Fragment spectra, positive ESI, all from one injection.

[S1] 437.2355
mass:85.0298; int:6
mass:95.0502; int:6
mass:107.0501; int:6; id:C7H7O+
mass:123.0455; int:12
mass:137.0598; int:49; id:C8H9O2+
mass:139.0391; int:45; id:C7H7O3+
mass:167.0723; int:11
mass:181.0515; int:10
mass:183.0667; int:5
mass:305.1068; int:14
mass:307.1204; int:6
mass:437.2354; int:999; id:precursor
-> Tentatively Nonaethylene glycol, OCCOCCOCCOCCOCCOCCOCCOCCOCCO (C18H38O10, [M+Na]+). Another ion of the same compound would help confirm this. Retention 2.2 min.

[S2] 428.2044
mass:86.0969; int:163; id:C5H12N+
mass:104.1074; int:810; id:C5H14NO+
mass:105.1105; int:49
mass:125.0000; int:54; id:C2H6O4P+
mass:184.0733; int:999; id:C5H15NO4P+
mass:185.0768; int:58
mass:233.1172; int:54; id:C14H17O3+
mass:251.1278; int:47; id:C14H19O4+
mass:410.1930; int:62; id:C17H33NO8P+ (H2O lost)
mass:428.2027; int:264; id:precursor
-> Likely the lipid LPC 9:1;O2 (C17H34NO9P, [M+H]+). Retention 2.3 min.

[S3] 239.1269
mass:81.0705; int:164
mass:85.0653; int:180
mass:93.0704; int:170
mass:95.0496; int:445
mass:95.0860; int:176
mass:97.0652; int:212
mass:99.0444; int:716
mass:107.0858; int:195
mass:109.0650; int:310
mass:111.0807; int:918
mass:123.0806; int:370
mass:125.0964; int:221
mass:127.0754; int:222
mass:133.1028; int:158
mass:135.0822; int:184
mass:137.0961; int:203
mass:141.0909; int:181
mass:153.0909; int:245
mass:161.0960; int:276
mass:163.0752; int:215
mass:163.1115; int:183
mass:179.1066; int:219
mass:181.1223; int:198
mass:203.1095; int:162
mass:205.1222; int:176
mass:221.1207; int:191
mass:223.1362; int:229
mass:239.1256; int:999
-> Neutral losses: C2H4O2 to 179.1066, C5H8O4 to 107.0858. Ranked ion formulas (unconfirmed): C13H19O4+ (87% of fragment height). If right, neutral C13H18O4, [M+H]+. Under C13H19O4+: main product ions: 181.1223 C11H17O2+, 179.1066 C11H15O2+, 163.1115 C11H15O+, 163.0752 C10H11O2+, 161.0960 C11H13O+, 153.0909 C9H13O2+, 141.0909 C8H13O2+, 137.0961 C9H13O+, 127.0754 C7H11O2+, 111.0807 C7H11O+, 109.0650 C7H9O+, 107.0858 C8H11+, 99.0444 C5H7O2+, 97.0652 C6H9O+, 95.0860 C7H11+, 95.0496 C6H7O+, 93.0704 C7H9+, 85.0653 C5H9O+, 81.0705 C6H9+. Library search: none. Retention 2.2 min.

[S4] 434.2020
mass:85.0290; int:760; id:C4H5O2+
mass:87.0446; int:96; id:C4H7O2+
mass:89.0603; int:86; id:C4H9O2+
mass:91.0405; int:60
mass:97.0288; int:335; id:C5H5O2+
mass:99.0456; int:71
mass:105.0704; int:85; id:C8H9+
mass:109.0299; int:67
mass:115.0392; int:227; id:C5H7O3+
mass:123.0441; int:169; id:C7H7O2+
mass:127.0391; int:351; id:C6H7O3+
mass:133.0497; int:275; id:C5H9O4+
mass:133.0876; int:50
mass:139.0391; int:142; id:C7H7O3+
mass:145.0495; int:598; id:C6H9O4+
mass:146.0546; int:49
mass:147.0440; int:105; id:C9H7O2+
mass:150.0780; int:56
mass:151.0389; int:711; id:C8H7O3+
mass:152.0445; int:71
mass:153.0564; int:50
mass:163.0389; int:79; id:C9H7O3+
mass:163.0622; int:171; id:C9H9NO2+•
mass:165.0568; int:72
mass:181.0521; int:152; id:C12H7NO+•
mass:193.0524; int:66
mass:303.0861; int:999; id:C16H15O6+
mass:304.0896; int:204
-> [M+NH4]+ of C19H28O10; a weak lead is OCC1OC(OC2C(O)COC(OCCc3ccccc3)C2O)C(O)C(O)C1O or something close to it. Likely class: Organooxygen compounds. Retention 2.2 min.

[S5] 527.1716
mass:85.0298; int:42
mass:86.0977; int:18
mass:107.0505; int:39
mass:121.0295; int:17
mass:137.0599; int:96; id:C8H9O2+
mass:151.0391; int:103; id:C8H7O3+
mass:151.0772; int:70
mass:161.0621; int:16
mass:163.0753; int:158; id:C10H11O2+
mass:164.0802; int:21
mass:167.0723; int:43
mass:175.0769; int:25
mass:181.0494; int:173; id:C9H9O4+
mass:181.0876; int:19
mass:189.0936; int:64
mass:207.1033; int:18
mass:219.1049; int:21
mass:233.0819; int:62; id:C13H13O4+
mass:249.1162; int:62
mass:267.1561; int:100; id:C13H24NaO4+
mass:271.0987; int:19
mass:281.1395; int:16; id:C15H21O5+
mass:283.1530; int:124
mass:299.1311; int:23
mass:317.0834; int:340; id:C11H18NaO9+
mass:317.1437; int:101; id:C11H25O10+
mass:318.0931; int:55
mass:527.1732; int:999; id:precursor
-> C22H32NaO13+; most likely C22H32O13 as [M+Na]+. No structure assigned. This scan alone may not settle the call. Retention 2.2 min.
Ranked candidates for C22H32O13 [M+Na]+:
COc1cc(C=CCO)cc(OC)c1OC1OC(COC2OCC(O)(CO)C2O)C(O)C(O)C1O 0.14
not listed 0.86

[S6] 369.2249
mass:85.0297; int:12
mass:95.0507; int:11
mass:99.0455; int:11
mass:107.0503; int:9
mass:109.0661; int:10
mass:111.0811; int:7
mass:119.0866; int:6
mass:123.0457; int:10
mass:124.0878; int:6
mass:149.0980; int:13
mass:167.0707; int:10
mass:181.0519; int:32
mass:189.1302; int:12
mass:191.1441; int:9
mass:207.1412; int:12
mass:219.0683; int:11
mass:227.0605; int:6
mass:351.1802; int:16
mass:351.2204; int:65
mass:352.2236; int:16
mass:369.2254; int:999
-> Composition C18H34NaO6+; not identified further. This scan alone may not settle the call. Retention 2.1 min.

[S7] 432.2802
mass:85.0290; int:343; id:C4H5O2+
mass:87.0445; int:71; id:C4H7O2+
mass:89.0602; int:999; id:C4H9O2+
mass:90.0645; int:36
mass:97.0288; int:122; id:C5H5O2+
mass:105.0712; int:34
mass:109.0298; int:34
mass:115.0392; int:72; id:C5H7O3+
mass:123.0443; int:106; id:C7H7O2+
mass:127.0391; int:173; id:C6H7O3+
mass:133.0495; int:83; id:C5H9O4+
mass:133.0860; int:688
mass:134.0895; int:52
mass:139.0390; int:57; id:C7H7O3+
mass:145.0495; int:281; id:C6H9O4+
mass:147.0457; int:33
mass:151.0389; int:340; id:C8H7O3+
mass:163.0393; int:49; id:C9H7O3+
mass:163.0600; int:75; id:C6H11O5+
mass:165.0569; int:39
mass:177.1122; int:195; id:C8H17O4+
mass:181.0500; int:55; id:C9H9O4+
mass:193.0519; int:37
mass:221.1419; int:30
mass:285.0807; int:33
mass:303.0862; int:586
mass:415.2531; int:202; id:C18H39O10+ (NH3 lost)
mass:416.2586; int:55
-> Tentatively Nonaethylene glycol, OCCOCCOCCOCCOCCOCCOCCOCCOCCO (C18H38O10, [M+NH4]+). Likely class: Organooxygen compounds. Retention 2.1 min.
Ranked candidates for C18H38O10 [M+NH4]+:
Nonaethylene glycol, OCCOCCOCCOCCOCCOCCOCCOCCOCCO 0.69
not listed 0.31

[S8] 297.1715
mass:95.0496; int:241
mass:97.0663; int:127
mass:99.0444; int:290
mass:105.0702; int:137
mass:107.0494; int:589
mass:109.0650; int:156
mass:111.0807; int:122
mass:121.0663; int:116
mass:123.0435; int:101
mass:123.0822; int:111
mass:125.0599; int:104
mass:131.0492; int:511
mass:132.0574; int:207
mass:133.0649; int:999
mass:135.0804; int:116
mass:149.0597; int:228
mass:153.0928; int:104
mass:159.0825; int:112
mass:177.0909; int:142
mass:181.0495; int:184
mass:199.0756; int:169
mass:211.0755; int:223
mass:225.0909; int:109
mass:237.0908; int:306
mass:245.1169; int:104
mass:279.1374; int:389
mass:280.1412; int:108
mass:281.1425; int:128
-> Ranked ion formulas (unconfirmed): C17H21N4O+ (62% of fragment height); C16H26ClN2O+ (83% of fragment height). If right, neutral C17H20N4O, [M+H]+. Under C17H21N4O+: fragment formulas: 133.0649 C9H9O+, 131.0492 C9H7O+, 111.0807 C7H11O+, 109.0650 C7H9O+, 107.0494 C7H7O+, 105.0702 C8H9+, 95.0496 C6H7O+. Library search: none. Retention 2.2 min.

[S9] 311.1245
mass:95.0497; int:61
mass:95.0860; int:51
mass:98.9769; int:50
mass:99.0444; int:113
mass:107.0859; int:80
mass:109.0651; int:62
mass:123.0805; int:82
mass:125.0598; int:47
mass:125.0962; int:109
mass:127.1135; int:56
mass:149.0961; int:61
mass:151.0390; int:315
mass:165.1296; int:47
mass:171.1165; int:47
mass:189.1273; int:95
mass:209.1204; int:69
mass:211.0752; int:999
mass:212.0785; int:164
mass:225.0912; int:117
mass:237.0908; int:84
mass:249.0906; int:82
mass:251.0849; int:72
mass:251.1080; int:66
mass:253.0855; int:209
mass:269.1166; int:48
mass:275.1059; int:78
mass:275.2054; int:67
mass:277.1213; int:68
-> Fragments with one fitting formula: 109.0651 C7H9O+, 107.0859 C8H11+, 99.0444 C5H7O2+, 95.0860 C7H11+, 95.0497 C6H7O+. No confident formula. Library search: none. Retention 2.2 min.

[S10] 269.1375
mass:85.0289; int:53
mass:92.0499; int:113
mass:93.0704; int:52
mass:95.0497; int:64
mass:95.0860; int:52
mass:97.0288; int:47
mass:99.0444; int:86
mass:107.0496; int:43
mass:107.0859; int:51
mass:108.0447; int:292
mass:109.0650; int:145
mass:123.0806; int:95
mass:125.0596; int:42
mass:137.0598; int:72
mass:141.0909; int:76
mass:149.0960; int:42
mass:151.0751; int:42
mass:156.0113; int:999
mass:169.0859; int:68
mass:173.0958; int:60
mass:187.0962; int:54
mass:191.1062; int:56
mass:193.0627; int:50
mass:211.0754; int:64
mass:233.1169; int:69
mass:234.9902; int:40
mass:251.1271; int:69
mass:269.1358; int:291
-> Best ion formula, uncertain: C14H21O5+. This scan alone may not settle the call. Some main peaks are unassigned, so the spectrum may be mixed. Retention 2.1 min.

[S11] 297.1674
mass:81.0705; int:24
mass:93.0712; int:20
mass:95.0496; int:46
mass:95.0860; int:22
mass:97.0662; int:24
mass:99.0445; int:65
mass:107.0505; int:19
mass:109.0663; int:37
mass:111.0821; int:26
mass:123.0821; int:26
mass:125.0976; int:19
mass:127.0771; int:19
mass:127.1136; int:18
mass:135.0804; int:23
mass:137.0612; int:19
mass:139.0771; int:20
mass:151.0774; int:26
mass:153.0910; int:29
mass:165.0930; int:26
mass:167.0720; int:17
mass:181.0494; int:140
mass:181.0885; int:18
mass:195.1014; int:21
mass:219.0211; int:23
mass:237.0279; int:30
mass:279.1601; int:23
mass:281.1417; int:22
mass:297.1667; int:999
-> Fragments with one fitting formula: 99.0445 C5H7O2+, 95.0860 C7H11+, 95.0496 C6H7O+, 81.0705 C6H9+. No confident formula. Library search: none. Retention 2.1 min.

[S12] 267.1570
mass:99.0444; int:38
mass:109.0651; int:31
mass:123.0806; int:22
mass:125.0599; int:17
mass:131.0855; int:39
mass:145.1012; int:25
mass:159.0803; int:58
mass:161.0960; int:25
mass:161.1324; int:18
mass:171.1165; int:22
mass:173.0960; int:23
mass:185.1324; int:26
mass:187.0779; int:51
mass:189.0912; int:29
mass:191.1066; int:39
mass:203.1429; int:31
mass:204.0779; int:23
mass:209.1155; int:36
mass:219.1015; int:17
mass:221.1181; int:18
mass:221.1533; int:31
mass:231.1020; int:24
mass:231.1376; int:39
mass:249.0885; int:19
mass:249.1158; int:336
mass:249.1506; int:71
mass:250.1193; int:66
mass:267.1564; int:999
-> Fragments with one fitting formula: 161.1324 C12H17+, 99.0444 C5H7O2+. No confident formula. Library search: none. Retention 2.2 min.

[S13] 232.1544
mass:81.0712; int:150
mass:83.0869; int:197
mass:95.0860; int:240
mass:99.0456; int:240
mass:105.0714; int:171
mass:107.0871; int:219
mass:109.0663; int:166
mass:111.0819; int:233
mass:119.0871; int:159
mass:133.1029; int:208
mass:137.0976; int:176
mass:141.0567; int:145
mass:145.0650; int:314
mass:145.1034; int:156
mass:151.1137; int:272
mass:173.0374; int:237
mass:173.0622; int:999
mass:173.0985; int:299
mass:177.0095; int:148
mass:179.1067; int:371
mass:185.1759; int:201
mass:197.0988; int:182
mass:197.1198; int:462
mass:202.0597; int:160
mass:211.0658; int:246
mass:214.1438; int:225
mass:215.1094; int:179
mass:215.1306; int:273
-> Composition C11H22NO4+; not identified further. Some main peaks are unassigned, so the spectrum may be mixed. Retention 2.1 min.

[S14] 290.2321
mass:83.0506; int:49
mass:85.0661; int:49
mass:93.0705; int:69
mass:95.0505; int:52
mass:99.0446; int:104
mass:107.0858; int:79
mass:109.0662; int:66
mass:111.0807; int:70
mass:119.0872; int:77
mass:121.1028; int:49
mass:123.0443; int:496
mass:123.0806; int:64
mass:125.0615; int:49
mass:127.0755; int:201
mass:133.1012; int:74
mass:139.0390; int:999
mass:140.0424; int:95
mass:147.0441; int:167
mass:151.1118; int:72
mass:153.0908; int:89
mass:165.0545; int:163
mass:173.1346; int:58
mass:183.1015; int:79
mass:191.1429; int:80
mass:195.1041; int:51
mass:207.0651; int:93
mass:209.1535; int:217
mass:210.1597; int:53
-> Best ion formula, uncertain: C15H32NO4+. This scan alone may not settle the call. Retention 2.2 min.

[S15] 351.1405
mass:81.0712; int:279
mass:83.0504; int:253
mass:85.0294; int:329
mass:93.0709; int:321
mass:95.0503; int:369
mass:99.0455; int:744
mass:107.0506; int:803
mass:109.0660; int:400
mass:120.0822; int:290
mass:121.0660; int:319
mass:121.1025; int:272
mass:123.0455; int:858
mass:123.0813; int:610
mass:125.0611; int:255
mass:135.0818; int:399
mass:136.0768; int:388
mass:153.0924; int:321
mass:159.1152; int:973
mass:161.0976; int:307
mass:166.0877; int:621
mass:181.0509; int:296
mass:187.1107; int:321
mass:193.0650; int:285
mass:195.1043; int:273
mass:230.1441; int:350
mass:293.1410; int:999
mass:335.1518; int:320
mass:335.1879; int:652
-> No confident formula. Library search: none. Retention 2.1 min.

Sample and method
Listed for the study as a whole: Homo sapiens, environmental samples
Instrument: Orbitrap (Q-Exactive)
Study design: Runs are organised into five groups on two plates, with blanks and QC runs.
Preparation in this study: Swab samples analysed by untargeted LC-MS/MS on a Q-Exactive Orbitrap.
Sample: material: swab
